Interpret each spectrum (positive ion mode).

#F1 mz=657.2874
{Peak: 334.1548, Intensity: 2; Peak: 333.1553, Intensity: 15; Peak: 332.1527, Intensity: 100; Peak: 314.1761, Intensity: 3; Peak: 314.1409, Intensity: 8; Peak: 298.1469, Intensity: 3; Peak: 296.1299, Intensity: 3; Peak: 244.1346, Intensity: 2; Peak: 236.1008, Intensity: 2; Peak: 235.0982, Intensity: 25; Peak: 227.0704, Intensity: 3; Peak: 217.1226, Intensity: 2; Peak: 217.0866, Intensity: 2; Peak: 215.1434, Intensity: 5 (C15H19O+); Peak: 186.0992, Intensity: 3; Peak: 185.0969, Intensity: 31 (C13H13O+); Peak: 167.0847, Intensity: 3; Peak: 157.1013, Intensity: 18 (C12H13+); Peak: 148.0630, Intensity: 2}
Assignment: Likely formula C29H42N6O10 ([M+Na]+, ion C29H42N6NaO10+). Another ion of the same compound would help confirm this. RT 2.8 min.

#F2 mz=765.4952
{Peak: 765.4947, Intensity: 9 (precursor); Peak: 747.3460, Intensity: 5; Peak: 553.3400, Intensity: 5; Peak: 522.3699, Intensity: 9; Peak: 441.2564, Intensity: 6; Peak: 440.2552, Intensity: 22; Peak: 423.3012, Intensity: 8; Peak: 346.1911, Intensity: 5; Peak: 344.1856, Intensity: 6; Peak: 338.2118, Intensity: 5; Peak: 326.2467, Intensity: 7; Peak: 310.2159, Intensity: 12; Peak: 245.1343, Intensity: 14; Peak: 244.1322, Intensity: 100; Peak: 227.1052, Intensity: 6; Peak: 215.1421, Intensity: 6 (C15H19O+); Peak: 213.1627, Intensity: 16 (C16H21+); Peak: 211.1480, Intensity: 10 (C16H19+); Peak: 197.1310, Intensity: 9 (C15H17+); Peak: 185.1670, Intensity: 6 (C10H21N2O+); Peak: 169.1362, Intensity: 13; Peak: 147.0785, Intensity: 8}
Assignment: Likely formula C37H64N8O9 ([M+H]+, ion C37H65N8O9+). RT 3.7 min.

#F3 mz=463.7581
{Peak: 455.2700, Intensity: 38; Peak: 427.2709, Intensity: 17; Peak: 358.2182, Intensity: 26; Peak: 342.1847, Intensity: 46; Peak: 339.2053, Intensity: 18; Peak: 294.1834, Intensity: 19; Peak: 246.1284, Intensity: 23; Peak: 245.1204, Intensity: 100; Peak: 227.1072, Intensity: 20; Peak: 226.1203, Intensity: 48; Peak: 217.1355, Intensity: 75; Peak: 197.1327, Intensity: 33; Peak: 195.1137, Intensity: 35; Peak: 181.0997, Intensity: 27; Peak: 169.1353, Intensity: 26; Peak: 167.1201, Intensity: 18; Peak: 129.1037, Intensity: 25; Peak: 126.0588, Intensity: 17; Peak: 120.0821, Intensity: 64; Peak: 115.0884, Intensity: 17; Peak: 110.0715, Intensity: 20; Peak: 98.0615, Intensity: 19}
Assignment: By mass alone: 115.0884 C5H11N2O+. RT 3.8 min.

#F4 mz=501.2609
{Peak: 340.1622, Intensity: 24; Peak: 337.2226, Intensity: 35; Peak: 261.1245, Intensity: 21 (C14H17N2O3+); Peak: 252.1355, Intensity: 24; Peak: 245.1298, Intensity: 24; Peak: 233.1293, Intensity: 32 (C13H17N2O2+); Peak: 231.1152, Intensity: 17; Peak: 230.1143, Intensity: 100 (C9H16N3O4+); Peak: 229.1543, Intensity: 27 (C11H21N2O3+); Peak: 229.0982, Intensity: 41 (C13H13N2O2+); Peak: 226.1197, Intensity: 29 (C10H16N3O3+); Peak: 217.1338, Intensity: 19 (C13H17N2O+); Peak: 215.1407, Intensity: 25; Peak: 213.0884, Intensity: 48; Peak: 184.0782, Intensity: 19; Peak: 183.1499, Intensity: 66 (C10H19N2O+); Peak: 173.1290, Intensity: 55 (C8H17N2O2+); Peak: 155.0830, Intensity: 43 (C7H11N2O2+); Peak: 136.0760, Intensity: 43 (C8H10NO+); Peak: 133.0614, Intensity: 17 (C4H9N2O3+); Peak: 120.0812, Intensity: 26 (C8H10N+); Peak: 116.0712, Intensity: 20 (C5H10NO2+)}
Assignment: Ion formula probably C21H37N6O8+. The call may need more than this one scan. RT 3.8 min.

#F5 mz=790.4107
{Peak: 790.4109, Intensity: 68 (precursor); Peak: 627.3489, Intensity: 5; Peak: 562.2657, Intensity: 5; Peak: 531.2977, Intensity: 5; Peak: 530.2957, Intensity: 14; Peak: 505.2444, Intensity: 5; Peak: 408.1902, Intensity: 10; Peak: 390.1805, Intensity: 5; Peak: 384.2310, Intensity: 22; Peak: 383.2281, Intensity: 100; Peak: 337.2212, Intensity: 6; Peak: 286.1757, Intensity: 23; Peak: 262.1266, Intensity: 4; Peak: 261.1231, Intensity: 24 (C14H17N2O3+); Peak: 245.1280, Intensity: 11 (C14H17N2O2+); Peak: 233.1281, Intensity: 17 (C13H17N2O2+); Peak: 230.1580, Intensity: 7; Peak: 229.1547, Intensity: 58 (C11H21N2O3+); Peak: 217.1337, Intensity: 7 (C13H17N2O+); Peak: 155.0819, Intensity: 10 (C7H11N2O2+); Peak: 136.0755, Intensity: 8 (C8H10NO+); Peak: 120.0812, Intensity: 9 (C8H10N+)}
Assignment: [M+H]+ of C41H55N7O9; probably CCC(C)C(NC(=O)C1CCCN1C(=O)CNC(=O)C1CCCN1C(=O)C(Cc1ccccc1)NC(=O)C1CCCN1C(=O)C(N)Cc1ccc(O)cc1)C(=O)O or a near isomer. RT 4.0 min.
Chance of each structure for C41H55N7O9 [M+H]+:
CCC(C)C(NC(=O)C1CCCN1C(=O)CNC(=O)C1CCCN1C(=O)C(Cc1ccccc1)NC(=O)C1CCCN1C(=O)C(N)Cc1ccc(O)cc1)C(=O)O: 0.72
something else: 0.28

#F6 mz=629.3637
{Peak: 629.3630, Intensity: 11 (precursor); Peak: 399.2025, Intensity: 18; Peak: 371.2060, Intensity: 11; Peak: 329.2256, Intensity: 21; Peak: 328.2225, Intensity: 82; Peak: 302.1487, Intensity: 15; Peak: 284.1382, Intensity: 22; Peak: 274.1531, Intensity: 10; Peak: 245.1265, Intensity: 18; Peak: 244.1302, Intensity: 10 (C10H18N3O4+); Peak: 231.1698, Intensity: 18 (C11H23N2O3+); Peak: 230.1583, Intensity: 8; Peak: 229.1531, Intensity: 36 (C11H21N2O3+); Peak: 227.1011, Intensity: 10; Peak: 217.1328, Intensity: 29 (C13H17N2O+); Peak: 212.1472, Intensity: 11; Peak: 211.1442, Intensity: 72 (C11H19N2O2+); Peak: 184.1522, Intensity: 11; Peak: 183.1490, Intensity: 100 (C10H19N2O+); Peak: 155.0823, Intensity: 59 (C7H11N2O2+); Peak: 127.0863, Intensity: 28 (C6H11N2O+); Peak: 120.0814, Intensity: 14 (C8H10N+)}
Assignment: [M+H]+ of C32H48N6O7; a weak lead is CCC(C)C(NC(=O)C1CCCN1C(=O)C(Cc1ccccc1)NC(=O)C1CCCN1C(=O)CN)C(=O)NC(C(=O)O)C(C)C or something close to it. RT 4.0 min.
Chance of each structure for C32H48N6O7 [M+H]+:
CCC(C)C(NC(=O)C1CCCN1C(=O)C(Cc1ccccc1)NC(=O)C1CCCN1C(=O)CN)C(=O)NC(C(=O)O)C(C)C: 0.42
CC(C)CC(NC(=O)C1CCCN1C(=O)C(Cc1ccccc1)NC(=O)C1CCCN1C(=O)CN)C(=O)NC(C(=O)O)C(C)C (in silico): 0.07
something else: 0.51

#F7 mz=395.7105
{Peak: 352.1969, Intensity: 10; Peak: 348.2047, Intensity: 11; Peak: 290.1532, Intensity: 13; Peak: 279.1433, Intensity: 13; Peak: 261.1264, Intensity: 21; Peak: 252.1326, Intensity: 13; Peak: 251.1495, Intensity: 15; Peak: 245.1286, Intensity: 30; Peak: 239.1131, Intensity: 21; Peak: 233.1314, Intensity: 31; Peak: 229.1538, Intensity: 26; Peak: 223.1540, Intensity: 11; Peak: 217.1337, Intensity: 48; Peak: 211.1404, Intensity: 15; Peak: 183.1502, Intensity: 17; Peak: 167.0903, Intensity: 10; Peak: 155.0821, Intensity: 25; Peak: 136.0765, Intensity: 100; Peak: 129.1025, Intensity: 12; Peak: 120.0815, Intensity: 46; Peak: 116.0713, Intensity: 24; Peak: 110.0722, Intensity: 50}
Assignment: By mass alone: 116.0713 C5H10NO2+. RT 4.0 min.

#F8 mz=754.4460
{Peak: 754.4451, Intensity: 14 (precursor); Peak: 492.3190, Intensity: 5; Peak: 459.2588, Intensity: 6; Peak: 395.2619, Intensity: 13; Peak: 393.2499, Intensity: 4; Peak: 367.2712, Intensity: 7; Peak: 362.1947, Intensity: 5; Peak: 361.1933, Intensity: 24; Peak: 360.1909, Intensity: 100; Peak: 297.2007, Intensity: 6; Peak: 296.1957, Intensity: 36; Peak: 263.1380, Intensity: 31; Peak: 244.1284, Intensity: 5; Peak: 230.1124, Intensity: 5; Peak: 229.1541, Intensity: 15 (C11H21N2O3+); Peak: 217.1333, Intensity: 7 (C13H17N2O+); Peak: 215.1375, Intensity: 6; Peak: 211.1414, Intensity: 5 (C6H19N4O4+); Peak: 197.1283, Intensity: 25 (C10H17N2O2+); Peak: 195.1133, Intensity: 4 (C10H15N2O2+); Peak: 183.1488, Intensity: 5 (C10H19N2O+); Peak: 169.1342, Intensity: 12 (C9H17N2O+)}
Assignment: Likely formula C39H59N7O8 ([M+H]+, ion C39H60N7O8+). Class: Polypeptides. RT 4.0 min.
Chance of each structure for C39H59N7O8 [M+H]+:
CC(C)C(N)C(=O)N1CCCC1C(=O)NC(C(=O)NC(C(=O)N1CCCC1C(=O)N1CCCC1C(=O)NC(Cc1ccccc1)C(=O)O)C(C)C)C(C)C (in silico): 0.12
something else: 0.88

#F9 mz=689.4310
{Peak: 689.4279, Intensity: 22 (precursor); Peak: 588.3138, Intensity: 12 (C28H42N7O7+); Peak: 587.8162, Intensity: 10; Peak: 461.2855, Intensity: 13; Peak: 439.2893, Intensity: 18; Peak: 251.1489, Intensity: 35; Peak: 245.1280, Intensity: 13; Peak: 244.1289, Intensity: 25; Peak: 230.1578, Intensity: 13; Peak: 229.1541, Intensity: 100; Peak: 227.1043, Intensity: 8; Peak: 223.1558, Intensity: 28; Peak: 217.1328, Intensity: 14 (C13H17N2O+); Peak: 215.1383, Intensity: 13; Peak: 213.1235, Intensity: 14 (C10H17N2O3+); Peak: 212.1022, Intensity: 8 (C9H14N3O3+); Peak: 211.1435, Intensity: 22; Peak: 195.1119, Intensity: 8; Peak: 183.1487, Intensity: 20 (C10H19N2O+); Peak: 116.0705, Intensity: 8 (C5H10NO2+); Peak: 110.0717, Intensity: 28 (C5H8N3+); Peak: 86.0969, Intensity: 10 (C5H12N+)}
Assignment: Likely formula C34H56N8O7 ([M+H]+, ion C34H57N8O7+). RT 4.0 min.
Chance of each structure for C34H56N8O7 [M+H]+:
CC(C)CC(NC(=O)C1CCCN1C(=O)C(CC(C)C)NC(=O)C1CCCN1C(=O)C(CC(C)C)NC(=O)C(N)Cc1cnc[nH]1)C(=O)O: 0.28
something else: 0.72

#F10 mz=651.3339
{Peak: 441.2514, Intensity: 5; Peak: 440.2491, Intensity: 29; Peak: 423.2214, Intensity: 6; Peak: 343.1960, Intensity: 7; Peak: 326.1721, Intensity: 4; Peak: 309.1443, Intensity: 18; Peak: 264.1333, Intensity: 4; Peak: 245.1274, Intensity: 4; Peak: 244.1273, Intensity: 17; Peak: 230.1573, Intensity: 15; Peak: 229.1535, Intensity: 100 (C11H21N2O3+); Peak: 217.1317, Intensity: 5; Peak: 213.1070, Intensity: 7; Peak: 212.1024, Intensity: 52 (C9H14N3O3+); Peak: 211.1452, Intensity: 7 (C11H19N2O2+); Peak: 201.1235, Intensity: 5 (C9H17N2O3+); Peak: 195.0759, Intensity: 14 (C9H11N2O3+); Peak: 184.1065, Intensity: 12; Peak: 183.1493, Intensity: 13 (C10H19N2O+); Peak: 167.0820, Intensity: 10 (C8H11N2O2+); Peak: 147.0764, Intensity: 5 (C5H11N2O3+); Peak: 116.0703, Intensity: 6 (C5H10NO2+)}
Assignment: Likely formula C30H46N6O10 ([M+H]+, ion C30H47N6O10+). This scan alone may not settle the call. RT 4.1 min.

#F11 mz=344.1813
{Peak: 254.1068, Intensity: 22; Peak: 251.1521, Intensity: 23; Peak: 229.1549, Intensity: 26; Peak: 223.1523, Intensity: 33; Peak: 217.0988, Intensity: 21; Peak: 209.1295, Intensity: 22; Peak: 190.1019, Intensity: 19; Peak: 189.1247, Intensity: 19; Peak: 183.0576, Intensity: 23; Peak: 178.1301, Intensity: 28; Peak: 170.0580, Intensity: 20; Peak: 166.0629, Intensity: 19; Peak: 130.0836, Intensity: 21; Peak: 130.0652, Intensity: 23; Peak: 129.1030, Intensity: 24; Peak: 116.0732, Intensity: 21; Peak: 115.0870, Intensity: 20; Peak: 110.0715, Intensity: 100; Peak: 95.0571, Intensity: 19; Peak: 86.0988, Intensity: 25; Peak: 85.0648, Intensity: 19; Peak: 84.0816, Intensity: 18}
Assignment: By mass alone: 115.0870 C5H11N2O+, 84.0816 C5H10N+. RT 4.1 min.

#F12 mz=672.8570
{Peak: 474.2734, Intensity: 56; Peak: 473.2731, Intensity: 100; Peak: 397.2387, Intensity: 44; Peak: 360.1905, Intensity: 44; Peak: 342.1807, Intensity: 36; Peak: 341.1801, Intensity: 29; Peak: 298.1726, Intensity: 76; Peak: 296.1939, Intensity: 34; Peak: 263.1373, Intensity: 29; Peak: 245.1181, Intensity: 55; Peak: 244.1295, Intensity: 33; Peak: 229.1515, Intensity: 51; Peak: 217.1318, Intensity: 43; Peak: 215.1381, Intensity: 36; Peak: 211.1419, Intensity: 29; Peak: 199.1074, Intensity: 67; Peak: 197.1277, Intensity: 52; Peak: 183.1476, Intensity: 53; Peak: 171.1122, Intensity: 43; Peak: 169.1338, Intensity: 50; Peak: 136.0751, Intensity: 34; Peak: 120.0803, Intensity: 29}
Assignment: Unknown. RT 4.2 min.

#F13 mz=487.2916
{Peak: 487.2885, Intensity: 9 (precursor); Peak: 375.2100, Intensity: 14; Peak: 374.2076, Intensity: 44; Peak: 274.1638, Intensity: 13; Peak: 273.1603, Intensity: 43 (C16H21N2O2+); Peak: 257.1288, Intensity: 18 (C15H17N2O2+); Peak: 246.1698, Intensity: 12; Peak: 245.1658, Intensity: 64 (C15H21N2O+); Peak: 229.1346, Intensity: 58 (C14H17N2O+); Peak: 226.1210, Intensity: 14; Peak: 217.1715, Intensity: 12 (C14H21N2+); Peak: 215.1395, Intensity: 99 (C10H19N2O3+); Peak: 198.1245, Intensity: 8 (C9H16N3O2+); Peak: 189.1478, Intensity: 20; Peak: 189.1029, Intensity: 11 (C11H13N2O+); Peak: 188.1433, Intensity: 100 (C13H18N+); Peak: 169.1356, Intensity: 9 (C9H17N2O+); Peak: 155.0817, Intensity: 9 (C7H11N2O2+); Peak: 133.0841, Intensity: 9; Peak: 132.0819, Intensity: 34 (C9H10N+); Peak: 116.0713, Intensity: 10 (C5H10NO2+); Peak: 105.0705, Intensity: 9 (C8H9+)}
Assignment: Likely formula C26H38N4O5 ([M+H]+, ion C26H39N4O5+). RT 4.3 min.

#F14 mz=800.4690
{Peak: 800.4702, Intensity: 51 (precursor); Peak: 685.3997, Intensity: 60; Peak: 512.2864, Intensity: 27; Peak: 498.3272, Intensity: 48; Peak: 476.2704, Intensity: 32; Peak: 475.2661, Intensity: 100; Peak: 447.2687, Intensity: 29; Peak: 363.1853, Intensity: 26; Peak: 362.1825, Intensity: 95; Peak: 326.2057, Intensity: 49; Peak: 324.2287, Intensity: 28; Peak: 302.1469, Intensity: 26; Peak: 245.1341, Intensity: 28; Peak: 245.1114, Intensity: 26; Peak: 244.1316, Intensity: 38; Peak: 230.1152, Intensity: 37; Peak: 229.1548, Intensity: 50; Peak: 211.1446, Intensity: 85 (C11H19N2O2+); Peak: 183.1502, Intensity: 83 (C10H19N2O+); Peak: 155.0824, Intensity: 32 (C7H11N2O2+); Peak: 116.0708, Intensity: 30 (C5H10NO2+); Peak: 110.0726, Intensity: 35}
Assignment: Ion formula probably C39H62N9O9+. RT 4.3 min.

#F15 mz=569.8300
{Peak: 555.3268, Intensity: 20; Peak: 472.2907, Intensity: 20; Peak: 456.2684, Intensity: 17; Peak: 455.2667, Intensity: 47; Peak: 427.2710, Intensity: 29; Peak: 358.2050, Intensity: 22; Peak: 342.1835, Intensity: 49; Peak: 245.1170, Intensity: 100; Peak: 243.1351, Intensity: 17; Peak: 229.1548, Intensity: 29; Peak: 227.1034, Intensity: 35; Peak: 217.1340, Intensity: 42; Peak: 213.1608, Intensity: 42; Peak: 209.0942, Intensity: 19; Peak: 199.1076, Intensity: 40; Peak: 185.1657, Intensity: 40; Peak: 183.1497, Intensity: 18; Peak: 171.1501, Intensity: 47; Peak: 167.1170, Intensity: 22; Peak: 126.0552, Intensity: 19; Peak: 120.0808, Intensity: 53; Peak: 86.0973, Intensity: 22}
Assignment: By mass alone: 86.0973 C5H12N+. RT 4.3 min.

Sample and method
Source given for the study: environmental samples
Mass spectrometer: maXis
Preparation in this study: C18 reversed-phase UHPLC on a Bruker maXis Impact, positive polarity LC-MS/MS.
Material: bacterial isolate
Setting: cave
Data set: Cave Bacteria Metabolic Profiling
